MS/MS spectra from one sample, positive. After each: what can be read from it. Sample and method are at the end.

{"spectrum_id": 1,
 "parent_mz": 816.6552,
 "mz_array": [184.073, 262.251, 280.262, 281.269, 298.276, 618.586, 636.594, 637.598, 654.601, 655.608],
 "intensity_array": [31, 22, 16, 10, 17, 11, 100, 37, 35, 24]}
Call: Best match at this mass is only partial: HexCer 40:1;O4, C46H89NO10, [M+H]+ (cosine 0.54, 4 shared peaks). Losses from the precursor: C6H10O5 to 654.601. tR 11.3 min.

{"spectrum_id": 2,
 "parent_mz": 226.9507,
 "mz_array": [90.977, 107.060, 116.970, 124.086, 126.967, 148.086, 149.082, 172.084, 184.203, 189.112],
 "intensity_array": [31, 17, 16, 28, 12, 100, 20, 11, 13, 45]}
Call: Reads as inorganic or metal-containing ion. This scan alone may not settle the call. tR 13.2 min.

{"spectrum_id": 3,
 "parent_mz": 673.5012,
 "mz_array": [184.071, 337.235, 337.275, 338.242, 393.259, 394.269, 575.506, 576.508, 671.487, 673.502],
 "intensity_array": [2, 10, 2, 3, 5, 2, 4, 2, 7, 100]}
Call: Ion formula probably C39H70NaO7+. tR 10.0 min.
Peaks: 184.071 = C9H12O4+• | 393.259 = C21H38NaO5+ | 673.502 = precursor

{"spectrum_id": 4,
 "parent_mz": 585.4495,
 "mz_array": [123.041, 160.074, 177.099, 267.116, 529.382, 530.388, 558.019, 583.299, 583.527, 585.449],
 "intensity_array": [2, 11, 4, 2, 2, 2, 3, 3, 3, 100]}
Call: Ion formula probably C35H62NaO5+. This scan alone may not settle the call. tR 11.6 min.

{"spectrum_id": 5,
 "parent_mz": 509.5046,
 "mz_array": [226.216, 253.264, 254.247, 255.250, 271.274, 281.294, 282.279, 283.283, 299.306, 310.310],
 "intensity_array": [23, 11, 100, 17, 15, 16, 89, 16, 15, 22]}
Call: [M+H]+ of C32H64N2O2; a weak lead is N-[2-(tetradecanoylamino)ethyl]hexadecanamide, CCCCCCCCCCCCCCCC(=O)NCCNC(=O)CCCCCCCCCCCCC or something close to it. Class: Fatty Acyls. tR 11.2 min.
Peaks: 226.216 = C14H28NO+ | 253.264 = C16H33N2+ | 254.247 = C16H32NO+ | 271.274 = C16H35N2O+ | 281.294 = C18H37N2+ | 282.279 = C18H36NO+ | 299.306 = C18H39N2O+ | 310.310 = C20H40NO+
Candidates for C32H64N2O2 [M+H]+, with the chance of each: 50% N-[2-(tetradecanoylamino)ethyl]hexadecanamide, CCCCCCCCCCCCCCCC(=O)NCCNC(=O)CCCCCCCCCCCCC | 50% something else

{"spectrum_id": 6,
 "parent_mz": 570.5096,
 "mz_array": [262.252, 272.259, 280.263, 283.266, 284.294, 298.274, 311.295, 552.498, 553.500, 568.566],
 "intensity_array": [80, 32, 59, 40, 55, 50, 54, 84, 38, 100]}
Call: Composition C34H68NO5+; not identified further. Class: Sphingolipids. tR 10.3 min.
Peaks: 262.252 = C18H32N+ | 272.259 = C16H34NO2+ | 280.263 = C18H34NO+ | 284.294 = C18H38NO+ | 298.274 = C18H36NO2+ | 311.295 = C20H39O2+ | 552.498 = C34H66NO4+

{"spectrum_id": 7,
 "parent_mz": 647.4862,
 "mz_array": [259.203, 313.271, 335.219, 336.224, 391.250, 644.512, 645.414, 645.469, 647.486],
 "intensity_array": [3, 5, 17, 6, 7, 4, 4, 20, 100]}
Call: Ion C37H68NaO7+, likely [M+Na]+ of C37H68O7; structure open. tR 10.2 min.

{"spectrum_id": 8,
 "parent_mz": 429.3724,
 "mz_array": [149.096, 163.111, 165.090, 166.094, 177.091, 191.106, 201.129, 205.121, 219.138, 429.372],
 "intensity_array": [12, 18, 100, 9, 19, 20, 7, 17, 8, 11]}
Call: Ion C29H49O2+, likely [M+H]+ of C29H48O2; structure open. Class: Prenol lipids. tR 10.6 min.
Peaks: 149.096 = C10H13O+ | 163.111 = C11H15O+ | 165.090 = C10H13O2+ | 177.091 = C11H13O2+ | 191.106 = C12H15O2+ | 205.121 = C13H17O2+ | 219.138 = C14H19O2+ | 429.372 = precursor
Candidates for C29H48O2 [M+H]+, with the chance of each: 30% C=C(C)CCCC(C)CCCC(C)CCCC1(C)CCc2c(C)c(O)c(C)c(C)c2O1 | 3% C=C(C)C(CCC(C)CCCC(C)C)CCC1(C)CCc2c(C)c(O)c(C)c(C)c2O1 | 67% something else

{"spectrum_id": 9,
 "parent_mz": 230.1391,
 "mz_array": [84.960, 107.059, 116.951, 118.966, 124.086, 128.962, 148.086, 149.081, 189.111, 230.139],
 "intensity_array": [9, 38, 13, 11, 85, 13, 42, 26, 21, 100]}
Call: Ion formula probably C12H16N5+. This scan alone may not settle the call. tR 13.3 min.
Peaks: 107.059 = C6H7N2+ | 124.086 = C6H10N3+ | 148.086 = C8H10N3+ | 149.081 = C7H9N4+ | 230.139 = precursor

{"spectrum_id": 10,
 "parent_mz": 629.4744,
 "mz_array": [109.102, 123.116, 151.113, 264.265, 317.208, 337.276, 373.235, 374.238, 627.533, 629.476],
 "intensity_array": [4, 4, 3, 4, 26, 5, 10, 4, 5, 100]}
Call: Ion formula probably C37H66NaO6+. tR 10.9 min.
Peaks: 123.116 = C9H15+ | 373.235 = C21H34NaO4+

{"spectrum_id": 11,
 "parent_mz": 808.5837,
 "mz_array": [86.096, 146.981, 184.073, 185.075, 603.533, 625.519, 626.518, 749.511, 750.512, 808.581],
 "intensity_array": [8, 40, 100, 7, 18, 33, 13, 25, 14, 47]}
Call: Ion formula probably C44H84NNaO8P+. This scan alone may not settle the call. tR 13.2 min.
Peaks: 86.096 = C5H12N+ | 146.981 = C2H5NaO4P+ | 625.519 = C41H69O4+ | 626.518 = C35H74NNaO4P+ | 750.512 = C41H76NaO8P+• | 808.581 = precursor

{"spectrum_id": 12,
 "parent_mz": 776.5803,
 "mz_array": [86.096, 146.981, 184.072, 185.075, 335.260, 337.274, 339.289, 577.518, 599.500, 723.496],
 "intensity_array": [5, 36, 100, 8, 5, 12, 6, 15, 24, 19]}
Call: Ion formula probably C42H83NO9P+. tR 10.3 min.
Peaks: 86.096 = C5H12N+ | 184.072 = C5H15NO4P+ | 337.274 = C21H37O3+ | 339.289 = C21H39O3+ | 577.518 = C37H69O4+ | 599.500 = C39H67O4+

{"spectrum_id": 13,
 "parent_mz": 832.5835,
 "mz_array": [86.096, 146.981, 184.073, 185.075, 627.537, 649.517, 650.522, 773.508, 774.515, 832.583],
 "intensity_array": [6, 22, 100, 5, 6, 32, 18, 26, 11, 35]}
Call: Ion formula probably C46H84NNaO8P+. Class: Glycerophospholipids. tR 10.2 min.
Peaks: 86.096 = C5H12N+ | 146.981 = C2H5NaO4P+ | 773.508 = C43H75NaO8P+ | 832.583 = precursor

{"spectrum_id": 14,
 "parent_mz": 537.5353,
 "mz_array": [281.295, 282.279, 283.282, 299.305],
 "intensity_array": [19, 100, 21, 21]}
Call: [M+H]+ of C34H68N2O2; a weak lead is N-[2-(hexadecanoylamino)ethyl]hexadecanamide, CCCCCCCCCCCCCCCC(=O)NCCNC(=O)CCCCCCCCCCCCCCC or something close to it. Class: Fatty Acyls. tR 11.9 min.
Peaks: 281.295 = C18H37N2+ | 282.279 = C18H36NO+ | 299.305 = C18H39N2O+
Candidates for C34H68N2O2 [M+H]+, with the chance of each: 68% N-[2-(hexadecanoylamino)ethyl]hexadecanamide, CCCCCCCCCCCCCCCC(=O)NCCNC(=O)CCCCCCCCCCCCCCC | 32% something else

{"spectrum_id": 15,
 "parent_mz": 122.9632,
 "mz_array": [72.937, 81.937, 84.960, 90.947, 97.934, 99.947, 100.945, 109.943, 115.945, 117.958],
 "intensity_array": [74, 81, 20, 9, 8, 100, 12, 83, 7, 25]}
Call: Reads as inorganic or metal-containing ion. tR 13.4 min.

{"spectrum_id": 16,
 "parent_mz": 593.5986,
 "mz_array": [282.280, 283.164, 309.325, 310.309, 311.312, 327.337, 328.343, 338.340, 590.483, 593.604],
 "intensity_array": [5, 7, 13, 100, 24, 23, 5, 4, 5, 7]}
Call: [M+H]+ of C38H76N2O2; a weak lead is CCCCCCCCCCCCCCCCCC(=O)NCCNC(=O)CCCCCCCCCCCCCCCCC or something close to it. Class: Fatty Acyls. tR 11.8 min.
Peaks: 309.325 = C20H41N2+ | 310.309 = C20H40NO+ | 327.337 = C20H43N2O+ | 338.340 = C22H44NO+
Candidates for C38H76N2O2 [M+H]+, with the chance of each: 63% CCCCCCCCCCCCCCCCCC(=O)NCCNC(=O)CCCCCCCCCCCCCCCCC | 37% something else

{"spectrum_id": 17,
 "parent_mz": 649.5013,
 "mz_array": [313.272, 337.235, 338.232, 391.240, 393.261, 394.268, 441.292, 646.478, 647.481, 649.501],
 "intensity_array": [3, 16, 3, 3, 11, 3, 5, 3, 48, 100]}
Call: Ion formula probably C37H70NaO7+. tR 10.4 min.

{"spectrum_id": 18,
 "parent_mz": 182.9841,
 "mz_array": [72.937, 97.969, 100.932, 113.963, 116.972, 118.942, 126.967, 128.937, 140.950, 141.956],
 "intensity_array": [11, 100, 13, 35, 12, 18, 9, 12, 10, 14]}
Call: Reads as inorganic or metal-containing ion. tR 13.4 min.

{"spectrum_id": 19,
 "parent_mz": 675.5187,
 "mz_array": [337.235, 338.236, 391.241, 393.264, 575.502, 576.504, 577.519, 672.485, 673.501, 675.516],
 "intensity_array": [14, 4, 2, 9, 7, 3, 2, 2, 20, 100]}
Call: Composition C39H72NaO7+; not identified further. tR 10.4 min.
Peaks: 391.241 = C21H36NaO5+ | 393.264 = C23H37O5+ | 577.519 = C37H69O4+ | 675.516 = precursor

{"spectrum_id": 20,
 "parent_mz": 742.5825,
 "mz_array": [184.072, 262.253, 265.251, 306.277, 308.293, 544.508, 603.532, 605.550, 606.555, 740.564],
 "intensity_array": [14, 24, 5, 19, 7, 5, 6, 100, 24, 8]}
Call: Likely the lipid HexCer 36:2;O3 (C42H79NO9, [M+H]+). tR 10.5 min.
Peaks: 184.072 = C9H12O4+• | 262.253 = C18H32N+ | 265.251 = C18H33O+ | 306.277 = C20H36NO+ | 308.293 = C20H38NO+ | 544.508 = C36H66NO2+ | 603.532 = C39H71O4+ | 605.550 = C39H73O4+

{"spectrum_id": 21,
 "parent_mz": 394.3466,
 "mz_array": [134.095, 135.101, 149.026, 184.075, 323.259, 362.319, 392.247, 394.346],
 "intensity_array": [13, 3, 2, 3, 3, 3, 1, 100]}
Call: Tentatively DODPA, CC(C)(C)CC(C)(C)c1ccc(Nc2ccc(C(C)(C)CC(C)(C)C)cc2)cc1 (C28H43N, [M+H]+). tR 10.5 min.
Peaks: 134.095 = C9H12N+ | 323.259 = C23H33N+• | 394.346 = precursor
Candidates for C28H43N [M+H]+, with the chance of each: 54% DODPA, CC(C)(C)CC(C)(C)c1ccc(Nc2ccc(C(C)(C)CC(C)(C)C)cc2)cc1 | 5% CCCCCC(C)(C)c1ccc(Nc2ccc(C(C)(C)CCCCC)cc2)cc1 | 5% CCC(C)(C)C(C)(C)c1ccc(Nc2ccc(C(C)(C)C(C)(C)CC)cc2)cc1 | 36% something else

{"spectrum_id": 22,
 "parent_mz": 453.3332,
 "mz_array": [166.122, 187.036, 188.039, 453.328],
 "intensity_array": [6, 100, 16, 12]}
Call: Ion formula probably C28H46NaO3+. This ion alone may not settle the call. tR 10.7 min.
Peaks: 187.036 = C9H8NaO3+ | 453.328 = precursor

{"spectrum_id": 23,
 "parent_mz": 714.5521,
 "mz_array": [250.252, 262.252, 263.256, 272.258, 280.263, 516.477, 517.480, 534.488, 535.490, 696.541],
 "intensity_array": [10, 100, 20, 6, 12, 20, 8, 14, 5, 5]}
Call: Tentatively the lipid HexCer 34:2;O3 (C40H75NO9, [M+H]+). tR 9.9 min.
Peaks: 250.252 = C17H32N+ | 262.252 = C18H32N+ | 272.258 = C16H34NO2+ | 280.263 = C18H34NO+ | 516.477 = C34H62NO2+ | 534.488 = C34H64NO3+ | 696.541 = C40H74NO8+

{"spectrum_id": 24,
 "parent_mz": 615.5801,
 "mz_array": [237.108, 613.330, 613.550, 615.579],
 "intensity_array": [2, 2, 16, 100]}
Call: Composition C38H76N2NaO2+; not identified further. This ion alone may not settle the call. tR 11.8 min.

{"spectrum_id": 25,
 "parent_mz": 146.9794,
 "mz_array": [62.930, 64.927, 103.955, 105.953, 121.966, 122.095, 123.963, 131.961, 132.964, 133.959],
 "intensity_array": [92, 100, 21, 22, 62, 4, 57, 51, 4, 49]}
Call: Reads as inorganic or metal-containing ion. tR 13.2 min.

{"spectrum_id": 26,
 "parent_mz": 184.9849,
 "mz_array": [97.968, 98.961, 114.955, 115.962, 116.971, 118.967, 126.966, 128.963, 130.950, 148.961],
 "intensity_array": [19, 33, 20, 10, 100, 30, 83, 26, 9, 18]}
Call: Reads as inorganic or metal-containing ion. tR 13.2 min.

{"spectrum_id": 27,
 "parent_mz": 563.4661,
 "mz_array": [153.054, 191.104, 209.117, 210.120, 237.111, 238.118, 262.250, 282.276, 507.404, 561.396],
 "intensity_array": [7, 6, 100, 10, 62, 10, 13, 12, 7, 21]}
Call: Ion formula probably C35H63O5+. This ion alone may not settle the call. tR 11.6 min.
Peaks: 153.054 = C8H9O3+ | 209.117 = C12H17O3+ | 237.111 = C13H17O4+ | 507.404 = C31H55O5+

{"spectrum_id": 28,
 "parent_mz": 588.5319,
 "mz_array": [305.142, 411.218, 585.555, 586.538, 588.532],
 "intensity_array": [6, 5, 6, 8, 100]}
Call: Composition C36H71NNaO3+; not identified further. This ion alone may not settle the call. tR 12.1 min.

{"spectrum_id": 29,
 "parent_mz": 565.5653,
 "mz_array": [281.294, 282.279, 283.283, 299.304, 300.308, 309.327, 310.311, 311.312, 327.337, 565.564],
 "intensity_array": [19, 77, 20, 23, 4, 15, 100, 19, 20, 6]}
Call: Ion formula probably C36H73N2O2+. This spectrum alone may not be enough to confirm it. tR 13.0 min.

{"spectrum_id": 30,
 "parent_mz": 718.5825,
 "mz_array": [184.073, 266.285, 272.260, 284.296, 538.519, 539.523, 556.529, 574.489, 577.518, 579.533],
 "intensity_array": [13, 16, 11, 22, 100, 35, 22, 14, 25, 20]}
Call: Tentatively the lipid HexCer 34:0;O3 (C40H79NO9, [M+H]+). tR 10.5 min.
Peaks: 184.073 = C9H12O4+• | 538.519 = C34H68NO3+ | 556.529 = C34H70NO4+ | 574.489 = C37H66O4+• | 577.518 = C37H69O4+ | 579.533 = C37H71O4+

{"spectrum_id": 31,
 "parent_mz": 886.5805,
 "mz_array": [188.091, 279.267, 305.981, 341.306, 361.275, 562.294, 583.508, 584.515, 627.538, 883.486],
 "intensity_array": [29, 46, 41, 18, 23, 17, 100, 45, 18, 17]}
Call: [M+H]+ of C47H84NO12P; a weak lead is CCCCCC=CCC=CCC=CCC=CCCCC(=O)OC(COC=CCCCCCCCCCCCCCC)COP(=O)(O)OCCNCC1(O)OCC(O)C(O)C1O or something close to it. Class: Glycerophospholipids. tR 10.7 min.
Peaks: 188.091 = C8H14NO4+ | 279.267 = C19H35O+ | 341.306 = C24H39N+• | 361.275 = C26H35N+• | 562.294 = C23H49NO12P+ | 583.508 = C39H67O3+ | 584.515 = C35H71NO3P+
Candidates for C47H84NO12P [M+H]+, with the chance of each: 64% CCCCCC=CCC=CCC=CCC=CCCCC(=O)OC(COC=CCCCCCCCCCCCCCC)COP(=O)(O)OCCNCC1(O)OCC(O)C(O)C1O | 36% something else

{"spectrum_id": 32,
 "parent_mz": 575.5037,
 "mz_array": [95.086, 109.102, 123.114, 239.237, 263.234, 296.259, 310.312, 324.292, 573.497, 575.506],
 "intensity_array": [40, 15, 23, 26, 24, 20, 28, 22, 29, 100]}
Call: Small ions: 95.086 C7H11+. tR 10.6 min.

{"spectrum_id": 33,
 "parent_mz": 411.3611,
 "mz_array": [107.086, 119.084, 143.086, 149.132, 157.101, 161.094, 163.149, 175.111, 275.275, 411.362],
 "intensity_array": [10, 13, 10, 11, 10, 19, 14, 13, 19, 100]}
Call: Composition C29H47O+; not identified further. tR 11.1 min.

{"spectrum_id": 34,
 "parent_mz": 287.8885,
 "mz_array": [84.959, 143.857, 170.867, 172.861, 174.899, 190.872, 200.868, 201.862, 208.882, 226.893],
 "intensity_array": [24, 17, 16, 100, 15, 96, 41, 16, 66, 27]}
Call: Reads as inorganic or metal-containing ion. tR 13.4 min.

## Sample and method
Source given for the study: food metagenome
Instrument: maXis
Preparation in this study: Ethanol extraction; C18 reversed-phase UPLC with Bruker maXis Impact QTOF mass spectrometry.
Sample: method: C18 RP-UPLC, Bruker maXis Impact QTOF; extract: ethanol; material: food
Dataset: ONR - Human Diet - QTOF
